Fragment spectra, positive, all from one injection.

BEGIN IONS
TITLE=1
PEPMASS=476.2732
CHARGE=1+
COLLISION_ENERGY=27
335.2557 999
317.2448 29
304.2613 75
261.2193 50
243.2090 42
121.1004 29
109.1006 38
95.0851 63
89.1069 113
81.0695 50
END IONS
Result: Low-mass fragments fit 95.0851 C7H11+, 89.1069 C4H13N2+, 81.0695 C6H9+. Candidate ion formulas, none certain: C23H39N3NaO6+ (score 0.21, explains 96%). tR 1.0 min.

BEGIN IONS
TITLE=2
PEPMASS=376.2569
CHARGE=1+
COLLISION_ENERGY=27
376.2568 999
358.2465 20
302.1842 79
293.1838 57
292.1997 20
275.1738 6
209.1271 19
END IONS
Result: Candidate ion formulas, none certain: C19H35N3NaO3+ (score 0.17, explains 86%). tR 1.0 min.

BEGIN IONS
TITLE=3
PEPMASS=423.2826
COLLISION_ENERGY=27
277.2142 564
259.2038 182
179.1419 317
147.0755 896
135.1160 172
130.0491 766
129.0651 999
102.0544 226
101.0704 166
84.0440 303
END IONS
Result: C21H40N2NaO5+; most likely C21H40N2O5 as [M+Na]+. No structure assigned. Another ion of the same compound would help confirm this. tR 1.0 min.

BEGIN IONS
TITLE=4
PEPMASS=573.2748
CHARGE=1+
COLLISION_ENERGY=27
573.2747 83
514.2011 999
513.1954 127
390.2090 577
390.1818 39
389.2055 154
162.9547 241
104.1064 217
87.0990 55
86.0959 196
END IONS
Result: Low-mass fragments fit 104.1064 C5H14NO+, 86.0959 C5H12N+. tR 1.0 min.

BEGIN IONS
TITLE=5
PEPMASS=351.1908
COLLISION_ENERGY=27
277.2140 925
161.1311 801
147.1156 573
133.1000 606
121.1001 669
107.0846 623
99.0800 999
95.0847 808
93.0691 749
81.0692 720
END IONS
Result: Low-mass fragments fit 161.1311 C12H17+, 99.0800 C6H11O+, 95.0847 C7H11+. tR 1.0 min.

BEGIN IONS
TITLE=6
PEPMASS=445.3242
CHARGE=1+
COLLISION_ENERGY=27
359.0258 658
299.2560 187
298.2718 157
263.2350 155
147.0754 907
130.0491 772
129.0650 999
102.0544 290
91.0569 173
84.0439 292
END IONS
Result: Low-mass fragments fit 147.0754 C5H11N2O3+, 130.0491 C5H8NO3+, 129.0650 C5H9N2O2+. tR 1.1 min.

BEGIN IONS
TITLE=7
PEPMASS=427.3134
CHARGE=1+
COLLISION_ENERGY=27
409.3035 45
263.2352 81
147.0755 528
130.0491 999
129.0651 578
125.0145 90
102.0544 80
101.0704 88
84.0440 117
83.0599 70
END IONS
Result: Low-mass fragments fit 147.0755 C5H11N2O3+, 130.0491 C5H8NO3+, 129.0651 C5H9N2O2+. tR 1.0 min.

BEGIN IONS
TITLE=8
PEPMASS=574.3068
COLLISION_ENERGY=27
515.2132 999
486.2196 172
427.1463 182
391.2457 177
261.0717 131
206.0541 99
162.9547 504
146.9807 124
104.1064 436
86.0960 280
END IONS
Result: Low-mass fragments fit 104.1064 C5H14NO+, 86.0960 C5H12N+. The spectrum may be mixed. tR 1.1 min.

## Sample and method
Sample origin: Helicoverpa armigera
Instrument: Thermo Fusion Tribrid Orbitrap
Run details: treatment: artificial diet with rCanPI-7 protease inhibitor; material: whole larvae; method: positive mode; time: late response (48 h); medium: artificial diet; chromatography: Reversed phase; ACQUITY UPLC HSS T3 (100 x 2.1mm,1.8um)
Study: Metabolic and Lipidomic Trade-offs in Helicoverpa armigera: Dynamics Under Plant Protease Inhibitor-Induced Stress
